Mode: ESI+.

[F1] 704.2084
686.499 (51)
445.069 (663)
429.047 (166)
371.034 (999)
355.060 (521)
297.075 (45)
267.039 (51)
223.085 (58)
Likely siloxane background ion. A better scan would help confirm this. Observed at 15.2 min.

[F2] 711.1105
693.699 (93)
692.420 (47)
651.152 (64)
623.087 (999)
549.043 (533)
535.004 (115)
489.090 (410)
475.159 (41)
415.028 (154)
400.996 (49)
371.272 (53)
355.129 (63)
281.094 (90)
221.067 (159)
Likely siloxane background ion. A better scan would help confirm this. Observed at 14.7 min.

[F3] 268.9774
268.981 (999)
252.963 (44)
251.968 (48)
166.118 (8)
Likely inorganic or metal-containing ion. Observed at 20.3 min.

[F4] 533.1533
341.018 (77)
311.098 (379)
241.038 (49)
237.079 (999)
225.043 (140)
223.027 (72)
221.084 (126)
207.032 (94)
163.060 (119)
Tentative formulas, best first: C20H29N4O11S+ 0.24. Observed at 14.3 min.

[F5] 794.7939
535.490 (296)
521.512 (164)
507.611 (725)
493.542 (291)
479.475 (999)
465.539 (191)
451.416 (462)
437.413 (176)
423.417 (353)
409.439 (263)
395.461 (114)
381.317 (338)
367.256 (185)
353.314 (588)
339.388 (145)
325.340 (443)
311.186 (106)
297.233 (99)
Ion formula probably C51H104NO4+. Some main peaks are unassigned, so the spectrum may be mixed. Observed at 30.2 min.

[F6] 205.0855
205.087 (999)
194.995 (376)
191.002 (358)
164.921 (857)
Ion formula probably C12H13O3+. Observed at 13.0 min.

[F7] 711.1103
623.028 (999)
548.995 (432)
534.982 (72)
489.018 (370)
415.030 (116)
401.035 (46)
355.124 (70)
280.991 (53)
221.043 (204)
Likely siloxane background ion. A better scan would help confirm this. Observed at 19.8 min.

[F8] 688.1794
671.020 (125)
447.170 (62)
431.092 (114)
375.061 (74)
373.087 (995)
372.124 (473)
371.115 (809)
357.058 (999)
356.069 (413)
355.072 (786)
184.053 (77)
Likely siloxane background ion. A better scan would help confirm this. Observed at 16.0 min.

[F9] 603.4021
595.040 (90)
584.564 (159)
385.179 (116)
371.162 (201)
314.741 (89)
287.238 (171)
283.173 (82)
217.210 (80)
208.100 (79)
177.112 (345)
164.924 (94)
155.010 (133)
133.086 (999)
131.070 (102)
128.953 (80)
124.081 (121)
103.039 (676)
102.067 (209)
Small ions: 133.086 C6H13O3+, 131.070 C6H11O3+, 103.039 C4H7O3+. Often a marker: 133.086 (polyethylene glycol unit); isomers are possible. Observed at 5.1 min.

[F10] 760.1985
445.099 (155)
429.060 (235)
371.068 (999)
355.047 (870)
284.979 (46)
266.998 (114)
Likely siloxane background ion. A better scan would help confirm this. Observed at 17.8 min.

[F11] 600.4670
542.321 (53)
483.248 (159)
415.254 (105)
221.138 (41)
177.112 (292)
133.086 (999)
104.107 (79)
Likely Polidocanol, CCCCCCCCCCCCOCCOCCOCCOCCOCCOCCOCCOCCOCCO or a close isomer (C30H62O10, [M+NH4]+). Likely class: Organooxygen compounds. Observed at 6.8 min.
Ranked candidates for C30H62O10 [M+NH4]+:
Polidocanol, CCCCCCCCCCCCOCCOCCOCCOCCOCCOCCOCCOCCOCCO (0.75)
other (0.25)

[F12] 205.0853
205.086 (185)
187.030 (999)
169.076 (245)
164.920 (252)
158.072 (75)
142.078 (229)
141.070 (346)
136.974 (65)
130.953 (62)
Neutral losses: CH2O2 + H2O to 141.070. Small ions: 141.070 C11H9+. Observed at 12.2 min.

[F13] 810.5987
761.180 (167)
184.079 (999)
The ion is C46H85NO8P+. Some main peaks are unassigned, so the spectrum may be mixed. Observed at 20.1 min.

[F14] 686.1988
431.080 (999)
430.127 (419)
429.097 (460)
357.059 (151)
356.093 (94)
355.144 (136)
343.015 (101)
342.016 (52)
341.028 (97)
Likely siloxane background ion. A better scan would help confirm this. Observed at 21.6 min.

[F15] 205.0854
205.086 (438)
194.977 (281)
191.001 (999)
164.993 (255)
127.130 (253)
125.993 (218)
Ion formula probably C12H13O3+. Observed at 18.4 min.

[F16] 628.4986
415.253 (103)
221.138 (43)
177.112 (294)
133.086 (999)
Tentatively CCCCCCCCCCCCCCOCCOCCOCCOCCOCCOCCOCCOCCOCCO or a related isomer (C32H66O10, [M+NH4]+). Likely class: Organooxygen compounds. Observed at 8.1 min.
Ranked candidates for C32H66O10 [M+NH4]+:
CCCCCCCCCCCCCCOCCOCCOCCOCCOCCOCCOCCOCCOCCO (0.52)
other (0.48)

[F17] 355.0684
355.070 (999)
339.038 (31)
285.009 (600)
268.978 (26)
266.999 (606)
Likely siloxane background ion. Observed at 20.2 min.

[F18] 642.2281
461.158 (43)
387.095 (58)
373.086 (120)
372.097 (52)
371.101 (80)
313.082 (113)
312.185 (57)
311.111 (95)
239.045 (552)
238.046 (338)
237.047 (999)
Tentative formulas, best first: C31H36N3O12+ 0.09. Observed at 19.6 min.

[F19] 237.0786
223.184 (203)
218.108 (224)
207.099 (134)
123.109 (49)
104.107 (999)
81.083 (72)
Tentative formulas, best first: C12H14ClN2O+ 0.21. Observed at 18.4 min.

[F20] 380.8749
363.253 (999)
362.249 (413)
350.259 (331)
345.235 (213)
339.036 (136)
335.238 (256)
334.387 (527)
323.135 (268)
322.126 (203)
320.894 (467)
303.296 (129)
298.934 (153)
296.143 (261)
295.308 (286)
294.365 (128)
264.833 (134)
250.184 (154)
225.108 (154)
Likely inorganic or metal-containing ion. A better scan would help confirm this. Observed at 2.9 min.

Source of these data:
Sample origin: Homo sapiens
Study design: Plasma lipidomics of two patient cohorts sampled before and one hour after an intervention: exercise treadmill testing or a planned myocardial infarction. Each patient serves as their own control.
Extract: modified Folch chloroform/methanol
Material: plasma
Method: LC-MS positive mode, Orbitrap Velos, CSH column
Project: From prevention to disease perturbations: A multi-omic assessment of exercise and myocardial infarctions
